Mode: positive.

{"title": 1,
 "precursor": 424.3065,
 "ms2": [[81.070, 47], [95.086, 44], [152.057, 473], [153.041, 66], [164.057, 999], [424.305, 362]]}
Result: Best ion formula, uncertain: C25H38N5O+. (p = 0.54). Retention 557 s.
Peak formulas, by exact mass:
  424.305: C25H38N5O+ precursor
  164.057: C6H6N5O+
  152.057: C5H6N5O+
  95.086: C7H11+
  81.070: C6H9+
Structure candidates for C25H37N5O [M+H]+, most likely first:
  C=C1CCCC2C1(C)CCC(C)C2(C)CCC1(C)CCn2cnc3ncnc(c32)N1O 0.17
  C=C1CCC2C(C)(C)CCCC2(C)C1CCC(C)=CCn1c(=O)[nH]c2ncnc(N)c21 (in silico) 0.06
  other 0.77

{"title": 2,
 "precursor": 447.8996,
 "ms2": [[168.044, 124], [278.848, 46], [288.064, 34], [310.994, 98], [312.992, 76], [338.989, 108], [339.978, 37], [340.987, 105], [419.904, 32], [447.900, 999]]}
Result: Precursor loses CO to 419.904. Retention 559 s.

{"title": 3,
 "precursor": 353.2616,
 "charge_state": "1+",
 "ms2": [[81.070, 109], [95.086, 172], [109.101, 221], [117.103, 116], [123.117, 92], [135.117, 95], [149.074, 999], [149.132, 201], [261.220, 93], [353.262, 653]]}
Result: Ranked ion formulas (unconfirmed): C20H37N2OS+ 0.65. If right, neutral C20H36N2OS, [M+H]+. Under C20H37N2OS+: main product ions: 149.132 C11H17+, 149.074 C5H13N2OS+, 135.117 C10H15+, 123.117 C9H15+, 117.103 C5H13N2O+, 109.101 C8H13+, 95.086 C7H11+, 81.070 C6H9+. Retention 564 s.

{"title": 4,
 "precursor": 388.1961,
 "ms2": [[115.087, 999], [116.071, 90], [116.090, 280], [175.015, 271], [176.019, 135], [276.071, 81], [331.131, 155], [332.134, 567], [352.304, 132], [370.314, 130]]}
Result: Precursor loses C4H8 to 332.134. Small ions: 116.071 C5H10NO2+, 115.087 C5H11N2O+. Retention 564 s.

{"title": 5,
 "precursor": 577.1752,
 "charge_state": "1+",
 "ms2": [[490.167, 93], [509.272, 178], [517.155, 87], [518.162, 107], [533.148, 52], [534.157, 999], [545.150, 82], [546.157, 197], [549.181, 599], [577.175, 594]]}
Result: Best ion formula, uncertain: C37H25N2O5+. Another ion of the same compound would help confirm this. (p = 0.54). Retention 570 s.
Peak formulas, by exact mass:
  577.175: C37H25N2O5+ precursor
  549.181: C36H25N2O4+ (CO lost)
  546.157: C36H22N2O4+•
  545.150: C36H21N2O4+ (CH4O lost)
  534.157: C35H22N2O4+•
  533.148: C35H21N2O4+ (C2H4O lost)
  518.162: C35H22N2O3+•
  517.155: C35H21N2O3+ (C2H4O2 lost)

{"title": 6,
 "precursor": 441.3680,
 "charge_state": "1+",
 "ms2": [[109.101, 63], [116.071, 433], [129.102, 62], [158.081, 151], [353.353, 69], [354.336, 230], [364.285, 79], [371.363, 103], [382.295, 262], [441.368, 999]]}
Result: Best ion formula, uncertain: C25H49N2O4+. (p = 0.69). Retention 570 s.
Peak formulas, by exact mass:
  441.368: C25H49N2O4+ precursor
  382.295: C22H40NO4+ (C3H9N lost)
  371.363: C22H47N2O2+ (C3H2O2 lost)
  364.285: C22H38NO3+ (C3H11NO lost)
  354.336: C22H44NO2+ (C3H5NO2 lost)
  353.353: C22H45N2O+ (C3H4O3 lost)
  158.081: C7H12NO3+
  129.102: C6H13N2O+
  116.071: C5H10NO2+
  109.101: C8H13+

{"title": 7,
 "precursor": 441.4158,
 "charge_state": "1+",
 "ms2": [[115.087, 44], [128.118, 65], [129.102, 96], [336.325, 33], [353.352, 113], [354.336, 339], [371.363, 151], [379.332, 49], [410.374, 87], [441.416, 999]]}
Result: Precursor loses CH5N to 410.374. Small ions: 129.102 C6H13N2O+, 128.118 C6H14N3+, 115.087 C5H11N2O+. Ranked ion formulas (unconfirmed): C25H53N4O2+ 0.18. Retention 574 s.

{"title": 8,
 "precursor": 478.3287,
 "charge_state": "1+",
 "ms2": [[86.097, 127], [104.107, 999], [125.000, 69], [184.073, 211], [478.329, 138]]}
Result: Probably LPC O-16:2, C24H48NO6P, as [M+H]+. (p = 0.80). Retention 574 s.
Peak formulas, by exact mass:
  478.329: C24H49NO6P+ precursor
  184.073: C5H15NO4P+
  125.000: C2H6O4P+
  104.107: C5H14NO+
  86.097: C5H12N+

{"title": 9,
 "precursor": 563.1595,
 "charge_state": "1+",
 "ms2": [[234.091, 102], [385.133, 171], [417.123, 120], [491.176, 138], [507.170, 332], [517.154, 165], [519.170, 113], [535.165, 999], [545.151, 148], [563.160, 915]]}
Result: Best ion formula, uncertain: C36H23N2O5+. (p = 0.62). Retention 577 s.
Peak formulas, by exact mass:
  563.160: C36H23N2O5+ precursor
  545.151: C36H21N2O4+ (H2O lost)
  535.165: C35H23N2O4+ (CO lost)
  519.170: C35H23N2O3+ (CO2 lost)
  517.154: C35H21N2O3+ (CH2O2 lost)
  507.170: C34H23N2O3+ (C2O2 lost)
  491.176: C34H23N2O2+ (C2O3 lost)
  417.123: C27H17N2O3+ (C9H6O2 lost)
  385.133: C27H17N2O+ (C9H6O4 lost)
  234.091: C16H12NO+

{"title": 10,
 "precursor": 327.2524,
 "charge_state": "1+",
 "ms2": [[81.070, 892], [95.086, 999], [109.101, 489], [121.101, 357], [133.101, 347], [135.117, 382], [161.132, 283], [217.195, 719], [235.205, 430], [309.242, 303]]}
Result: Tentatively the lipid MG 16:2 (C19H34O4, [M+H]+). (p = 0.68). Retention 581 s.
Peak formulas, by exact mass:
  309.242: C19H33O3+ (H2O lost)
  235.205: C16H27O+ (C3H8O3 lost)
  217.195: C16H25+ (C3H10O4 lost)
  161.132: C12H17+ (C7H18O4 lost)
  135.117: C10H15+ (C9H20O4 lost)
  133.101: C10H13+ (C9H22O4 lost)
  121.101: C9H13+
  109.101: C8H13+
  95.086: C7H11+
  81.070: C6H9+

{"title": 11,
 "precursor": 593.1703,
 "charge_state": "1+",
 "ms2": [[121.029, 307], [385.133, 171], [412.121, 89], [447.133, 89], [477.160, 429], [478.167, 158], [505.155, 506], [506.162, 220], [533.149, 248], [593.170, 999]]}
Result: Precursor loses C2H4O2 to 533.149. Ranked ion formulas (unconfirmed): C37H25N2O6+ 0.46. Retention 587 s.

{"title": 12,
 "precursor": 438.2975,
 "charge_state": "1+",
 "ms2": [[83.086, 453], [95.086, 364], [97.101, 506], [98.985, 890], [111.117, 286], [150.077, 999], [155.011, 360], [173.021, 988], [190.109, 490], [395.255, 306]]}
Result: Composition C21H45NO6P+; not identified further. Class: Glycerophospholipids. (p = 1.00). Retention 591 s.
Peak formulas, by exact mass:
  395.255: C19H40O6P+ (C2H5N lost)
  173.021: C3H10O6P+
  155.011: C3H8O5P+
  111.117: C8H15+
  98.985: H4O4P+
  97.101: C7H13+
  95.086: C7H11+
  83.086: C6H11+

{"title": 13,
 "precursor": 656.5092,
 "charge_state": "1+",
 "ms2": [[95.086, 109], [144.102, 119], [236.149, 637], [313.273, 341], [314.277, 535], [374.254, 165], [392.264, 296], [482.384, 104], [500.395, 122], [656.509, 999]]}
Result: Best ion formula, uncertain: C37H70NO8+. Class: Fatty Acyls. (p = 0.57). Retention 594 s.
Peak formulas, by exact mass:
  656.509: C37H70NO8+ precursor
  500.395: C28H54NO6+ (C9H16O2 lost)
  482.384: C28H52NO5+ (C9H18O3 lost)
  392.264: C19H38NO7+
  374.254: C19H36NO6+
  313.273: C19H37O3+
  236.149: C10H22NO5+
  95.086: C7H11+

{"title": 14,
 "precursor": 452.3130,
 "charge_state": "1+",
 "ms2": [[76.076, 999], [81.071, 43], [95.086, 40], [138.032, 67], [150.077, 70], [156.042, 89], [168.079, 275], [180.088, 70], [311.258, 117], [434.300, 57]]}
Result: Small ions: 150.077 C6H8N5+, 76.076 C3H10NO+. Retention 596 s.

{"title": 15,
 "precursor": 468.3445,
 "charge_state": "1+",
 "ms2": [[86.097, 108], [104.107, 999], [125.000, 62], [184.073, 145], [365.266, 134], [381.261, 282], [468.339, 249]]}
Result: Probably LPC O-15:0, C23H50NO6P, as [M+H]+. (p = 0.81). Retention 599 s.
Peak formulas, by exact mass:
  184.073: C5H15NO4P+
  125.000: C2H6O4P+
  104.107: C5H14NO+
  86.097: C5H12N+

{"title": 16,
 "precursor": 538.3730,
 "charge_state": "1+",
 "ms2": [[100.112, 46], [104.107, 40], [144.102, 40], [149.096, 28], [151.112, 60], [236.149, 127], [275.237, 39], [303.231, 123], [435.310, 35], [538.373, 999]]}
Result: Best ion formula, uncertain: C30H52NO7+. Retention 605 s.
Peak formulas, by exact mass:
  538.373: C30H52NO7+ precursor
  435.310: C26H43O5+ (C4H9NO2 lost)
  303.231: C20H31O2+
  275.237: C19H31O+
  236.149: C10H22NO5+
  151.112: C10H15O+
  149.096: C10H13O+
  144.102: C7H14NO2+
  104.107: C5H14NO+
  100.112: C6H14N+

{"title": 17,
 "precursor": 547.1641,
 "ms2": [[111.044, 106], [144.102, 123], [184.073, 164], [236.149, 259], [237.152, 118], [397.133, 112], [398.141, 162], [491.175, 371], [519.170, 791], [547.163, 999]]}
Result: Precursor loses CO to 519.170. Small ions: 144.102 C7H14NO2+, 111.044 C6H7O2+. Ranked ion formulas (unconfirmed): C28H27N4O6S+ 0.16. Retention 611 s.

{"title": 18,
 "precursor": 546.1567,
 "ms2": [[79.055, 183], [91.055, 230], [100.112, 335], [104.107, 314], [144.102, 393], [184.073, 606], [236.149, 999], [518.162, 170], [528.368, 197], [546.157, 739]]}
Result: Precursor loses CO to 518.162. Small ions: 144.102 C7H14NO2+, 104.107 C5H14NO+, 100.112 C6H14N+, 91.055 C7H7+, 79.055 C6H7+. Retention 611 s.

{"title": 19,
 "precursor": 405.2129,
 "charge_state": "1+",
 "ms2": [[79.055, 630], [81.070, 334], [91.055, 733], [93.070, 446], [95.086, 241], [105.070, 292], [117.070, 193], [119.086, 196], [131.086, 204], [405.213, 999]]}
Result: Best ion formula, uncertain: C20H29N4O5+. This spectrum alone may not be enough to confirm it. (p = 0.61). Retention 613 s.
Peak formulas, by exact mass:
  405.213: C20H29N4O5+ precursor
  131.086: C10H11+
  119.086: C9H11+
  117.070: C9H9+
  105.070: C8H9+
  95.086: C7H11+
  93.070: C7H9+
  91.055: C7H7+
  81.070: C6H9+
  79.055: C6H7+

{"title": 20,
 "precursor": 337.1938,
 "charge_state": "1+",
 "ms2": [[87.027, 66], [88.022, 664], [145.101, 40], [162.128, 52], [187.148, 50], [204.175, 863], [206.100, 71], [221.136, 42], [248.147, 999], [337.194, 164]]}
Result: Best ion formula, uncertain: C18H29N2O2S+. (p = 0.53). Retention 614 s.
Peak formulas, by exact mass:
  337.194: C18H29N2O2S+ precursor
  248.147: C15H22NS+ (C3H7NO2 lost)
  206.100: C12H16NS+ (C6H13NO2 lost)
  204.175: C14H22N+ (C4H7NO2S lost)
  187.148: C14H19+ (C4H10N2O2S lost)
  162.128: C11H16N+ (C7H13NO2S lost)
  145.101: C11H13+ (C7H16N2O2S lost)
  88.022: C3H6NS+
  87.027: C4H7S+

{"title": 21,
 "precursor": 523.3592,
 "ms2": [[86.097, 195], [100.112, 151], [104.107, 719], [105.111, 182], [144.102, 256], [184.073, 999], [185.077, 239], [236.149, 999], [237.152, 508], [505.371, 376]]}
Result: Best ion formula, uncertain: C26H53NO7P+. Class: Glycerophospholipids. The selected precursor is its M+1 isotope peak. (p = 0.89). Retention 616 s.

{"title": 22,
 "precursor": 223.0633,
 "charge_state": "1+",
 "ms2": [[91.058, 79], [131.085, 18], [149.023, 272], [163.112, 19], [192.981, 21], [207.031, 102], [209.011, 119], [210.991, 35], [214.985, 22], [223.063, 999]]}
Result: Small ions: 131.085 C10H11+. Retention 626 s.

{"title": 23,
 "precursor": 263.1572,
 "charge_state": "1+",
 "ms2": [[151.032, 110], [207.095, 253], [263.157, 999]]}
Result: Tentatively N,N-dibutyl-1,3-benzothiazol-2-amine, CCCCN(CCCC)c1nc2ccccc2s1 (C15H22N2S, [M+H]+). Class: Benzothiazoles. (p = 0.51). Retention 631 s.
Peak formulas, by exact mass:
  263.157: C15H23N2S+ precursor
  207.095: C11H15N2S+ (C4H8 lost)
  151.032: C7H7N2S+ (C8H16 lost)
Structure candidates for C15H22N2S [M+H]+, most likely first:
  N,N-dibutyl-1,3-benzothiazol-2-amine, CCCCN(CCCC)c1nc2ccccc2s1 0.51
  N,N-bis(2-methylpropyl)-1,3-benzothiazol-2-amine, CC(C)CN(CC(C)C)c1nc2ccccc2s1 0.04
  other 0.45

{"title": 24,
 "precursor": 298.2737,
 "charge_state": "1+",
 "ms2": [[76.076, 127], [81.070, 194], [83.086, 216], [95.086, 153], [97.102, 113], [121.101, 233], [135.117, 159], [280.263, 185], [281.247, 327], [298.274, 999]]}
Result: Tentatively the lipid NAE 16:1 (C18H35NO2, [M+H]+). (p = 0.94). Retention 633 s.
Peak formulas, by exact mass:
  298.274: C18H36NO2+ precursor
  281.247: C18H33O2+ (NH3 lost)
  280.263: C18H34NO+ (H2O lost)
  135.117: C10H15+ (C8H21NO2 lost)
  121.101: C9H13+ (C9H23NO2 lost)
  97.102: C7H13+
  95.086: C7H11+
  83.086: C6H11+
  81.070: C6H9+
  76.076: C3H10NO+

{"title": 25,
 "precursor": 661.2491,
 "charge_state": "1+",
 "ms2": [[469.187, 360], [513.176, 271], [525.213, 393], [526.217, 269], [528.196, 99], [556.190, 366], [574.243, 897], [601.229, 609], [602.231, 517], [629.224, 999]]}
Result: Best ion formula, uncertain: C34H37N4O10+. (p = 0.53). Retention 634 s.
Peak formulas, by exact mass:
  629.224: C33H33N4O9+ (CH4O lost)
  601.229: C32H33N4O8+ (C2H4O2 lost)
  513.176: C27H29O10+ (C7H8N4 lost)

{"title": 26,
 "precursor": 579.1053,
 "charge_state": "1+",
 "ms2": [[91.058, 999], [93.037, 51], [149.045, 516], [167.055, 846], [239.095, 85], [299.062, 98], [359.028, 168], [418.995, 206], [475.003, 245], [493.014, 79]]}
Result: Reads as siloxane background ion. (p = 0.95). Retention 635 s.

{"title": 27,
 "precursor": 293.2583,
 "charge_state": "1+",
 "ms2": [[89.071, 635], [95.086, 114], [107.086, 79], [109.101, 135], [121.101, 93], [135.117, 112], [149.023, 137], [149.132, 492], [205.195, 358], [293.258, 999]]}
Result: Ranked ion formulas (unconfirmed): C18H33N2O+ 0.61. If right, neutral C18H32N2O, [M+H]+. Under C18H33N2O+: fragments: 205.195 C15H25+, 149.132 C11H17+, 135.117 C10H15+, 121.101 C9H13+, 109.101 C8H13+, 107.086 C8H11+, 95.086 C7H11+, 89.071 C3H9N2O+. Retention 640 s.

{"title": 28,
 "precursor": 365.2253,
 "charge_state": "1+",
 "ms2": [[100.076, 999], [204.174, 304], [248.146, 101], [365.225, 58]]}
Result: Best ion formula, uncertain: C20H33N2O2S+. (p = 0.51). Retention 641 s.
Peak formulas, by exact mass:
  365.225: C20H33N2O2S+ precursor
  248.146: C15H22NS+ (C5H11NO2 lost)
  204.174: C14H22N+ (C6H11NO2S lost)
  100.076: C5H10NO+

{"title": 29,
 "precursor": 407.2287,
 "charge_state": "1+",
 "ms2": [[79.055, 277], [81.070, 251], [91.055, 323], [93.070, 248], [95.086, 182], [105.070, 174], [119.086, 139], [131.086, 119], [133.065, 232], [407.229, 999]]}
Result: Small ions: 131.086 C10H11+, 119.086 C9H11+, 105.070 C8H9+, 95.086 C7H11+, 93.070 C7H9+, 91.055 C7H7+, 81.070 C6H9+, 79.055 C6H7+. Ranked ion formulas (unconfirmed): C20H31N4O5+ 0.44. Retention 642 s.

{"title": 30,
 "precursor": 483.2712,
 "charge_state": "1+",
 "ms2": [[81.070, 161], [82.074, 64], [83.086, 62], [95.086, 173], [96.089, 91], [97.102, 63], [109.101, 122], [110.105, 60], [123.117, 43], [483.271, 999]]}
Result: Likely formula C27H40O6 ([M+Na]+, ion C27H40NaO6+). Another ion of the same compound would help confirm this. (p = 0.89). Retention 644 s.
Peak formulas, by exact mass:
  483.271: C27H40NaO6+ precursor
  123.117: C9H15+
  109.101: C8H13+
  97.102: C7H13+
  95.086: C7H11+
  83.086: C6H11+
  81.070: C6H9+

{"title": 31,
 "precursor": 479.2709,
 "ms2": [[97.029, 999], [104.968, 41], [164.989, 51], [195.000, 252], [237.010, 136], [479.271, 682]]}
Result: Small ions: 97.029 C5H5O2+. Ranked ion formulas (unconfirmed): C20H39N4O9+ 0.29. Retention 649 s.

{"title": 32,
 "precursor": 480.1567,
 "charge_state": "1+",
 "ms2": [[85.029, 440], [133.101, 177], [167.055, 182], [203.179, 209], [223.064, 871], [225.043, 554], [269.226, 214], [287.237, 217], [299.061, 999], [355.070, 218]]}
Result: Small ions: 133.101 C10H13+, 85.029 C4H5O2+. Retention 652 s.

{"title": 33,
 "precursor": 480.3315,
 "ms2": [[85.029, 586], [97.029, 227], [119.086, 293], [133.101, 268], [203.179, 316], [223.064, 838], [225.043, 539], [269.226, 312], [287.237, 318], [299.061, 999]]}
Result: Small ions: 133.101 C10H13+, 119.086 C9H11+, 97.029 C5H5O2+, 85.029 C4H5O2+. Retention 652 s.

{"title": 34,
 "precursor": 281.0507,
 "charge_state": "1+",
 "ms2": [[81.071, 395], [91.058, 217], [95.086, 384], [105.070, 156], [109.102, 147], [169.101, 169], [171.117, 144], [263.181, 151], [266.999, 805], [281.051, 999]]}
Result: No confident match or formula. Retention 653 s.

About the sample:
Source given for the study: environmental samples
Mass spectrometer: Q Exactive
Preparation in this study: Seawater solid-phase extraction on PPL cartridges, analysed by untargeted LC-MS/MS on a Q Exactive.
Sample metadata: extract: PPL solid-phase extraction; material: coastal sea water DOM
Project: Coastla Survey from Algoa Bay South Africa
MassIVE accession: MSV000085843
